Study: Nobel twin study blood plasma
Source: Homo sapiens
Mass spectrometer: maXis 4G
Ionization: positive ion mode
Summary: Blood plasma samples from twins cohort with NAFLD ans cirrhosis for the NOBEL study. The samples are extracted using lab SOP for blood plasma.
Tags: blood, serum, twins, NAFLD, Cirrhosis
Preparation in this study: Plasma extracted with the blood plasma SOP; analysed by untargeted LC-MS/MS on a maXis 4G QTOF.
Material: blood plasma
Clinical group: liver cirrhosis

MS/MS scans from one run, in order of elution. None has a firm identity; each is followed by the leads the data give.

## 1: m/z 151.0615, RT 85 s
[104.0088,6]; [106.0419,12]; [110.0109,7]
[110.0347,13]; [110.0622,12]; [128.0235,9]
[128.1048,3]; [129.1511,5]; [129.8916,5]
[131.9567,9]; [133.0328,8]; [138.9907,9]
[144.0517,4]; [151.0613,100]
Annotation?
Ion formula C6H7N4O+; adduct and structure open.

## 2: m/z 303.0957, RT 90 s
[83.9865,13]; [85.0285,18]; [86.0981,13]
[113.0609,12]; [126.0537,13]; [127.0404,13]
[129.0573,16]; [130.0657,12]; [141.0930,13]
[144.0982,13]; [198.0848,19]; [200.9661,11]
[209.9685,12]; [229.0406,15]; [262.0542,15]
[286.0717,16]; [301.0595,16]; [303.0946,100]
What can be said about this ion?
Ion formula C13H16N2NaO5+; adduct and structure open. Another ion of the same compound would help confirm this.

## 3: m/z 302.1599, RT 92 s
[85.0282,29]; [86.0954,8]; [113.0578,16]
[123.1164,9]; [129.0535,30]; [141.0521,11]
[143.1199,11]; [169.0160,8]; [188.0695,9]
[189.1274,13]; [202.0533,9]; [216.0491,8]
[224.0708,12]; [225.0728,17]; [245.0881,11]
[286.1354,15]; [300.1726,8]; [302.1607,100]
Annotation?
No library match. No confident formula. Fragments with one fitting formula: 123.1164 C9H15+, 85.0282 C4H5O2+.

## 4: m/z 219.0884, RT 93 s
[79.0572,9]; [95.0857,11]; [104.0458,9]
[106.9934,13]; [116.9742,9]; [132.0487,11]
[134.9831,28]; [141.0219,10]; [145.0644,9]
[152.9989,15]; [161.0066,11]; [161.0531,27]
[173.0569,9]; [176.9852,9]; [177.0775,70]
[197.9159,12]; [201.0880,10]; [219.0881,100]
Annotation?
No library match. No confident formula. Losses from the precursor: C2H2O to 177.0775. Fragments with one fitting formula: 95.0857 C7H11+.

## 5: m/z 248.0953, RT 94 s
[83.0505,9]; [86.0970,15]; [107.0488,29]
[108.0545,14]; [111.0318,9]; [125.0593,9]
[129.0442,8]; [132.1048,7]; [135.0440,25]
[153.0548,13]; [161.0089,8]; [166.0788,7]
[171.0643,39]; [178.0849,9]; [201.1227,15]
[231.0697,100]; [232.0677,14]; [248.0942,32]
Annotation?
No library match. No confident formula. Losses from the precursor: NH3 to 231.0697. Fragments with one fitting formula: 129.0442 C8H5N2+, 86.0970 C5H12N+.

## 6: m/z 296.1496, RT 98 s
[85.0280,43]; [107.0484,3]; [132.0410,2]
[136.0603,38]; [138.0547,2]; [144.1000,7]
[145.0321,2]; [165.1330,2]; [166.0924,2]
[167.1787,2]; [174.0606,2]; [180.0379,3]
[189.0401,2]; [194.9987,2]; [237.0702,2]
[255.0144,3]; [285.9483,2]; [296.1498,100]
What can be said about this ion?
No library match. Candidate ion formulas, none certain: C15H22NO5+, score 0.58. Under C15H22NO5+: peaks explained: 138.0547 C7H8NO2+, 136.0603 C4H10NO4+, 107.0484 C7H7O+, 85.0280 C4H5O2+.

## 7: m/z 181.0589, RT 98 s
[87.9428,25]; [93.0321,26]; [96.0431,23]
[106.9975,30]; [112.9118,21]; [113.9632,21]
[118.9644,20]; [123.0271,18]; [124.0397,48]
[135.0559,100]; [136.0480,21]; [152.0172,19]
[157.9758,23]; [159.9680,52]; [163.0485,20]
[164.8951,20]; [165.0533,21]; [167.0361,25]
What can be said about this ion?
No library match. No confident formula. Losses from the precursor: H2O to 163.0485.

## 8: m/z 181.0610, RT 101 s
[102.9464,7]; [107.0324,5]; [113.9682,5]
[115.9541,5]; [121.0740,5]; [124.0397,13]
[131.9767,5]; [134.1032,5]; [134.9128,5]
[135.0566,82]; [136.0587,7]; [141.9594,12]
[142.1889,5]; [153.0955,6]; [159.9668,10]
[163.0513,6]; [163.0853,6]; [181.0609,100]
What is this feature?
Ion C8H9N2O3+, likely [M+H]+ of C8H8N2O3; structure open.

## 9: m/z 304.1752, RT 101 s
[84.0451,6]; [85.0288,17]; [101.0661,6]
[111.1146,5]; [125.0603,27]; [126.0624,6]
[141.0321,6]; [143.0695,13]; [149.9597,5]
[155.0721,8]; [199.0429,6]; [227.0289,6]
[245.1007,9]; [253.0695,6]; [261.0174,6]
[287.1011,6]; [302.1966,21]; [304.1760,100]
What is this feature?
Best ion formula, uncertain: C14H26NO6+.

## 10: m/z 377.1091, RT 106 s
[84.0450,4]; [107.0485,3]; [134.0639,4]
[153.0486,4]; [176.0821,3]; [179.0462,4]
[183.0673,84] (C10H7N4+); [184.0694,10]; [195.0976,3]
[198.0527,3]; [201.0767,100] (C10H9N4O+); [202.0768,10]
[208.9837,3]; [332.0977,4]; [333.1578,4]
[339.1207,3]; [361.2379,5]; [377.1082,96] (C16H17N4O7+ precursor)
Which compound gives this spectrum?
Ion C16H17N4O7+, likely [M+H]+ of C16H16N4O7; structure open. (p = 0.79).
Chance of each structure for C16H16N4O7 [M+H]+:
  0.21 O=C(O)C1OC(OCc2nnc3c4ccccc4cnn23)C(O)C(O)C1O (in silico)
  0.79 other

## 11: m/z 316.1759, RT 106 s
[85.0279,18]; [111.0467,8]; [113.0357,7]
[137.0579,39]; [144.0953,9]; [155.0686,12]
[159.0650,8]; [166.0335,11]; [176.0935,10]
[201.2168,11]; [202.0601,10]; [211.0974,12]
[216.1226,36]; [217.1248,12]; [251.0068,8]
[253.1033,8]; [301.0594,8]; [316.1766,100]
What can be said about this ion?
Best ion formula, uncertain: C15H26NO6+. Another ion of the same compound would help confirm this.

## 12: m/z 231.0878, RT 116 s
[89.0381,5] (C7H5+); [116.0485,6] (C8H6N+); [117.0561,3]
[144.0555,2]; [145.0639,4]; [146.0714,4] (C8H8N3+ (C3H3NO2 lost))
[185.0823,64] (C10H9N4+ (CH2O2 lost)); [186.0859,10]; [231.0882,100] (C11H11N4O2+ precursor)
Annotation?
Tentatively Hydralazine pyruvate hydrazone, CC(=NNc1nncc2ccccc12)C(=O)O or a related isomer (C11H10N4O2, [M+H]+). (p = 0.52).
Chance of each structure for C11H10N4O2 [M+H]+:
  0.35 Hydralazine pyruvate hydrazone, CC(=NNc1nncc2ccccc12)C(=O)O
  0.65 other

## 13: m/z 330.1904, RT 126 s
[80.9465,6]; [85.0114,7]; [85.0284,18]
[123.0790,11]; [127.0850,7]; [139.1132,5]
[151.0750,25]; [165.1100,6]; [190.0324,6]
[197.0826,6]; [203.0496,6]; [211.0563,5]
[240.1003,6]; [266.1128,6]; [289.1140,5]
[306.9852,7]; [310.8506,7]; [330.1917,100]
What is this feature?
Best ion formula, uncertain: C16H28NO6+.

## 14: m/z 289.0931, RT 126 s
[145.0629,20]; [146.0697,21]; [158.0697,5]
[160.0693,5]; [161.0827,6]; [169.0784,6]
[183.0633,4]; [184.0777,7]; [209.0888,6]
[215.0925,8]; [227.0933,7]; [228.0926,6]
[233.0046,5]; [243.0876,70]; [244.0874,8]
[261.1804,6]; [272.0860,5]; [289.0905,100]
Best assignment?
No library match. No confident formula. Losses from the precursor: CH2O2 to 243.0876, C2H2O3 to 215.0925.

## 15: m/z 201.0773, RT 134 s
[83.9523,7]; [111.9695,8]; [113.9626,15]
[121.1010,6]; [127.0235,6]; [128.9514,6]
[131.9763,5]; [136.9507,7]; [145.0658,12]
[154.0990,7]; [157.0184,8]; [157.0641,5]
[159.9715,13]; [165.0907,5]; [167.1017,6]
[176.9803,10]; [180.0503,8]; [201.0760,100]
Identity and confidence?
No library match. No confident formula. Fragments with one fitting formula: 121.1010 C9H13+.
